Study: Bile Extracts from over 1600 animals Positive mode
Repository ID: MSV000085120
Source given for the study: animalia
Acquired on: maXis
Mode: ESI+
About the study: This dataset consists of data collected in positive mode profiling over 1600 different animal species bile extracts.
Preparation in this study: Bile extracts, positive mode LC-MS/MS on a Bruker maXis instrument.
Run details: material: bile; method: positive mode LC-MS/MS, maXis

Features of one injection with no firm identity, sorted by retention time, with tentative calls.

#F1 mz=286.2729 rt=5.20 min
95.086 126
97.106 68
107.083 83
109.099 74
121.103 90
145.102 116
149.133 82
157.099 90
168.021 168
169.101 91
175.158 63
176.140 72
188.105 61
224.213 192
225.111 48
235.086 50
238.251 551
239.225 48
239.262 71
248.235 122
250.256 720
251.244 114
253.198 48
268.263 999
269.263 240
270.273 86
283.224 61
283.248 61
Ion C17H36NO2+, likely [M+H]+ of C17H35NO2; structure open. (p = 0.79).
Assigned peaks: 95.086 C7H11+ | 109.099 C8H13+ | 149.133 C11H17+ | 238.251 C16H32N+ (CH4O2 lost) | 268.263 C17H34NO+ (H2O lost)

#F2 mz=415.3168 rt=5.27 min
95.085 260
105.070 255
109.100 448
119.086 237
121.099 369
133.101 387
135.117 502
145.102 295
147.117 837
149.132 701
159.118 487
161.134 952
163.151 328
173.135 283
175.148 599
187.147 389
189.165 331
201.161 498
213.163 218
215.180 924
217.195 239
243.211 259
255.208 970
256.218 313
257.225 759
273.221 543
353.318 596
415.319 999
Ion C27H43O3+, likely [M+H]+ of C27H42O3; structure open. Likely class: Steroids and steroid derivatives. (p = 0.71).
Assigned peaks: 95.085 C7H11+ | 105.070 C8H9+ | 109.100 C8H13+ | 119.086 C9H11+ | 121.099 C9H13+ | 133.101 C10H13+ | 135.117 C10H15+ | 145.102 C11H13+ | 147.117 C11H15+ | 149.132 C11H17+ | 175.148 C13H19+ | 187.147 C14H19+ | 189.165 C14H21+ | 213.163 C16H21+ | 215.180 C16H23+ | 217.195 C16H25+ | 243.211 C18H27+ | 255.208 C19H27+ | 257.225 C19H29+ | 273.221 C19H29O+ | 353.318 C26H41+ (CH2O3 lost) | 415.319 C27H43O3+ (precursor)

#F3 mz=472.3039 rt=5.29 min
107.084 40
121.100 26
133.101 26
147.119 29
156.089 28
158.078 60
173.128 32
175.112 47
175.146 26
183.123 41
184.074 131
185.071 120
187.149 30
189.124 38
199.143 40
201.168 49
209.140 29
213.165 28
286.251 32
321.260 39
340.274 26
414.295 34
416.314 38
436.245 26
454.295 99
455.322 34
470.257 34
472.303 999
Losses from the precursor: H2O to 454.295.

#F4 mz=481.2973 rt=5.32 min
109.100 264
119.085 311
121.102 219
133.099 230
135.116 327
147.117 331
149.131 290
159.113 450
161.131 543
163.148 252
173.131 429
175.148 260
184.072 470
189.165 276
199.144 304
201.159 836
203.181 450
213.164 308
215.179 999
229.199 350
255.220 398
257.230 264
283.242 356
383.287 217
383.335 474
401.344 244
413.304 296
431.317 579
Fragments with one fitting formula: 163.148 C12H19+, 147.117 C11H15+, 121.102 C9H13+, 119.085 C9H11+.

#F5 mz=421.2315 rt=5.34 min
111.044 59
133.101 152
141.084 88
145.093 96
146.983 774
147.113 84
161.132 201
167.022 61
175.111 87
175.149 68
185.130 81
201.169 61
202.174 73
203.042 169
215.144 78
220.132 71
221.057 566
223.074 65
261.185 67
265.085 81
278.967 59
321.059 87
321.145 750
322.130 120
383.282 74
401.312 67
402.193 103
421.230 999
Likely Tri(butoxyethyl)phosphate, CCCCOCCOP(=O)(OCCOCCCC)OCCOCCCC (C18H39O7P, [M+Na]+). Likely class: Organic phosphoric acids and derivatives. (p = 0.82).
Candidates for C18H39O7P [M+Na]+, with the chance of each: Tri(butoxyethyl)phosphate, CCCCOCCOP(=O)(OCCOCCCC)OCCOCCCC (85%) | tris[2-(2-methylpropoxy)ethyl] phosphate, CC(C)COCCOP(=O)(OCCOCC(C)C)OCCOCC(C)C (4%) | something else (11%)
Assigned peaks: 111.044 C6H7O2+ | 133.101 C10H13+ | 146.983 C4H4O4P+ | 161.132 C12H17+ | 175.111 C12H15O+ | 175.149 C13H19+ | 203.042 C6H13NaO4P+ | 215.144 C15H19O+ | 261.185 C17H25O2+ | 321.145 C12H27NaO6P+ | 421.230 C18H39NaO7P+ (precursor)

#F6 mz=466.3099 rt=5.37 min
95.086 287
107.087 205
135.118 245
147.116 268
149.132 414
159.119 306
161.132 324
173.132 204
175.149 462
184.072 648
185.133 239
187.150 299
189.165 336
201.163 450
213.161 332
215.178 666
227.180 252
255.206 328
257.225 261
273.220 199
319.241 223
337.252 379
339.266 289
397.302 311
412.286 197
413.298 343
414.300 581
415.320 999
Fragments with one fitting formula: 173.132 C13H17+, 161.132 C12H17+, 149.132 C11H17+, 95.086 C7H11+.

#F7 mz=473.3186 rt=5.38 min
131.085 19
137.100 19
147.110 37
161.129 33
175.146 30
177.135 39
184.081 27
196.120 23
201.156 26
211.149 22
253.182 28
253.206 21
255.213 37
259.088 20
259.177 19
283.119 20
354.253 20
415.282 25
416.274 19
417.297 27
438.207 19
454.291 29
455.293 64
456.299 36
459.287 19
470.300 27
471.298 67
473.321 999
Best ion formula, uncertain: C27H46NaO5+. This scan alone may not settle the call.

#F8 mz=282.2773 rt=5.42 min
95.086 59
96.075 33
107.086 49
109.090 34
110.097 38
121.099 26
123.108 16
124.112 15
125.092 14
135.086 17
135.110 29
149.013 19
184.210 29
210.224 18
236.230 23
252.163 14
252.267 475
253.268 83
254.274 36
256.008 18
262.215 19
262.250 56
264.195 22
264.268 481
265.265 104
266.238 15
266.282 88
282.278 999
Ion C18H36NO+, likely [M+H]+ of C18H35NO; structure open. This scan alone may not settle the call. (p = 0.76).
Assigned peaks: 95.086 C7H11+ | 107.086 C8H11+ | 110.097 C7H12N+ | 252.267 C17H34N+ (CH2O lost) | 264.268 C18H34N+ (H2O lost) | 282.278 C18H36NO+ (precursor)

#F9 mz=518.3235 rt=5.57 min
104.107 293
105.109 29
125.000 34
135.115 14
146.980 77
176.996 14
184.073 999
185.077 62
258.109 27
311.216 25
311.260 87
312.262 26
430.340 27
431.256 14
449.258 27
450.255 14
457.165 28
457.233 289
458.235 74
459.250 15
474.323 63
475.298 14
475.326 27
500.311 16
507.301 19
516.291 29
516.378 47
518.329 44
Likely the lipid LPC 18:3 (C26H48NO7P, [M+H]+). (p = 0.73).
Assigned peaks: 104.107 C5H14NO+ | 184.073 C5H15NO4P+

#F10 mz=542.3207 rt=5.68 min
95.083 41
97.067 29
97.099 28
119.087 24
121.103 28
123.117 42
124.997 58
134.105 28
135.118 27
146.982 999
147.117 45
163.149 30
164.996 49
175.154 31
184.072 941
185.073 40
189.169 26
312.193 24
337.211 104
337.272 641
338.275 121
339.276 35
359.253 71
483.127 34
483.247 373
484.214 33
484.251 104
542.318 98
Best ion formula, uncertain: C26H50NNaO7P+. Likely class: Glycerophospholipids. (p = 0.87).
Assigned peaks: 123.117 C9H15+ | 146.982 C2H5NaO4P+ | 147.117 C11H15+ | 337.211 C16H34O5P+ | 359.253 C21H36NaO3+ | 483.247 C23H41NaO7P+ (C3H9N lost) | 542.318 C26H50NNaO7P+ (precursor)

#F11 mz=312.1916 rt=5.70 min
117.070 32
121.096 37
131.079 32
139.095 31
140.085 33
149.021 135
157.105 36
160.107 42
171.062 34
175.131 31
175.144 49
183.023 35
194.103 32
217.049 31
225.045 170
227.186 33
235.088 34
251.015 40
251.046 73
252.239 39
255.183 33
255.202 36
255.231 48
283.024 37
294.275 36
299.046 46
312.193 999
Composition C18H27NNaO2+; not identified further. This ion alone may not settle the call.

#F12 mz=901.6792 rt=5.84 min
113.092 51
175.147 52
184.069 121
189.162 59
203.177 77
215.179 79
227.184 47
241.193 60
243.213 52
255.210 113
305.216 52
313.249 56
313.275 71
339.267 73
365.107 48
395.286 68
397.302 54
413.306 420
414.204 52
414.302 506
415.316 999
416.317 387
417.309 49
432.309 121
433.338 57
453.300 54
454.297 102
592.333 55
Best ion formula, uncertain: C54H93O10+. Likely class: Steroids and steroid derivatives. (p = 0.88).
Candidates for C27H46O5 [2M+H]+, with the chance of each: 3alpha,7alpha,24-trihydroxy-5beta-cholestan-26-oic acid, CC(CCC(O)C(C)C(=O)O)C1CCC2C3C(O)CC4CC(O)CCC4(C)C3CCC12C (6%) | 3alpha,12alpha,24R-Trihydroxy-5beta-cholestan-26-oic acid, CC(CCC(O)C(C)C(=O)O)C1CCC2C3CCC4CC(O)CCC4(C)C3CC(O)C12C (5%) | something else (89%)
Assigned peaks: 175.147 C13H19+ | 189.162 C14H21+ | 215.179 C16H23+ | 241.193 C18H25+ | 255.210 C19H27+ | 313.249 C22H33O+ | 313.275 C19H37O3+ | 339.267 C24H35O+ | 413.306 C27H41O3+ | 415.316 C27H43O3+ | 453.300 C29H41O4+

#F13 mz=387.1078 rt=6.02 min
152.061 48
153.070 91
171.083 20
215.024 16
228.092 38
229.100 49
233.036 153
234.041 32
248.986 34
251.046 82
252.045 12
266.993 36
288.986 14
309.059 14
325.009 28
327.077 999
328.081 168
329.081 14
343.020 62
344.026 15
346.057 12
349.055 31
Candidate ion formulas, none certain: C21H15N4O4+ (score 0.08, explains 73%).

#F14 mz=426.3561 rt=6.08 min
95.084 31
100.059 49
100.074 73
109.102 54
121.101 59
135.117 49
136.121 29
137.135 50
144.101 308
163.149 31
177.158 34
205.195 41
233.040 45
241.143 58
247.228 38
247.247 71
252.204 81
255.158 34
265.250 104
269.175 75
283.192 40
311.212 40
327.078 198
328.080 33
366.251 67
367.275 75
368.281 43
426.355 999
Best ion formula, uncertain: C25H48NO4+. (p = 0.52).
Assigned peaks: 95.084 C7H11+ | 109.102 C8H13+ | 121.101 C9H13+ | 135.117 C10H15+ | 144.101 C7H14NO2+ | 163.149 C12H19+ | 205.195 C15H25+ | 241.143 C13H21O4+ | 255.158 C14H23O4+ | 265.250 C18H33O+ | 269.175 C15H25O4+ | 368.281 C21H38NO4+ (C4H10 lost) | 426.355 C25H48NO4+ (precursor)

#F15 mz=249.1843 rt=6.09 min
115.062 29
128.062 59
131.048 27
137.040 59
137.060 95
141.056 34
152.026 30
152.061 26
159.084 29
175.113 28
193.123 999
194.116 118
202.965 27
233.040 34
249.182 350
Likely 3',5'-Bis(tert-butyl)-4'-hydroxyacetophenone, CC(=O)c1cc(C(C)(C)C)c(O)c(C(C)(C)C)c1 (C16H24O2, [M+H]+). This scan alone may not settle the call. (p = 0.80).
Candidates for C16H24O2 [M+H]+, with the chance of each: 3',5'-Bis(tert-butyl)-4'-hydroxyacetophenone, CC(=O)c1cc(C(C)(C)C)c(O)c(C(C)(C)C)c1 (80%) | 1-(3,5-dibutyl-4-hydroxyphenyl)ethanone, CCCCc1cc(C(C)=O)cc(CCCC)c1O (3%) | something else (17%)
Assigned peaks: 137.060 C8H9O2+ | 193.123 C12H17O2+ (C4H8 lost) | 249.182 C16H25O2+ (precursor)

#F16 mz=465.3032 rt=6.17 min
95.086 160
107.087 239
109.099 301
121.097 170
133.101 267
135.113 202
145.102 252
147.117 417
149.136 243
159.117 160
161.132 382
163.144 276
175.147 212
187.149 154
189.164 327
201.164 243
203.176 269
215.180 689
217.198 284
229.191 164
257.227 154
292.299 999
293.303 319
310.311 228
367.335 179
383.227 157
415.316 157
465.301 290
Best ion formula, uncertain: C27H45O4S+. Likely class: Steroids and steroid derivatives. (p = 0.80).
Assigned peaks: 95.086 C7H11+ | 107.087 C8H11+ | 133.101 C10H13+ | 145.102 C11H13+ | 147.117 C11H15+ | 159.117 C12H15+ | 161.132 C12H17+ | 175.147 C13H19+ | 187.149 C14H19+ | 189.164 C14H21+ | 201.164 C15H21+ | 215.180 C16H23+ | 217.198 C13H29S+ | 367.335 C27H43+ (H2O4S lost) | 383.227 C21H35O4S+ (C6H10 lost) | 415.316 C27H43O3+ (H2OS lost) | 465.301 C27H45O4S+ (precursor)

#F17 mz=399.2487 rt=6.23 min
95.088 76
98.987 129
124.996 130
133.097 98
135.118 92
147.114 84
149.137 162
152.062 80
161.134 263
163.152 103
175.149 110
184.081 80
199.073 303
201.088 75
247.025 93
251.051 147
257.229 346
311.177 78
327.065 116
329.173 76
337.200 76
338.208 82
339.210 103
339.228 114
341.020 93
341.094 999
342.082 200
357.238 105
Composition C18H40O7P+; not identified further. This scan alone may not settle the call. Some main peaks are unassigned, so the spectrum may be mixed.

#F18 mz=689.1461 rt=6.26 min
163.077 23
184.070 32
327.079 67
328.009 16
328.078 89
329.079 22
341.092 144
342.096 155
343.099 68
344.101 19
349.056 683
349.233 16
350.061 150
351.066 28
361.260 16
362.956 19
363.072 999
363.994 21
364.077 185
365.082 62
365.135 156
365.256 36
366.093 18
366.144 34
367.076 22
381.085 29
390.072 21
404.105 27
Candidate ion formulas, none certain: C35H29O15+ (score 0.28, explains 92%); C33H30NaO15+ (score 0.10, explains 95%).

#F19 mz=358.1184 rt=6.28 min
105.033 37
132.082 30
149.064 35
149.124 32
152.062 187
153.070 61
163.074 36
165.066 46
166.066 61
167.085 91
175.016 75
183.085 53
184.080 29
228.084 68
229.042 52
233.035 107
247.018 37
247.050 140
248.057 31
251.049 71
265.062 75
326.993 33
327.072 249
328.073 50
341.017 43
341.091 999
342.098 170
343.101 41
Best ion formula, uncertain: C19H21NO4P+. This ion alone may not settle the call. (p = 0.64).
Assigned peaks: 153.070 C12H9+ | 165.066 C6H14O3P+ | 166.066 C12H8N+ | 167.085 C13H11+ | 233.035 C12H10O3P+ | 247.050 C13H12O3P+ | 265.062 C13H14O4P+ (C6H7N lost) | 341.091 C19H18O4P+ (NH3 lost)
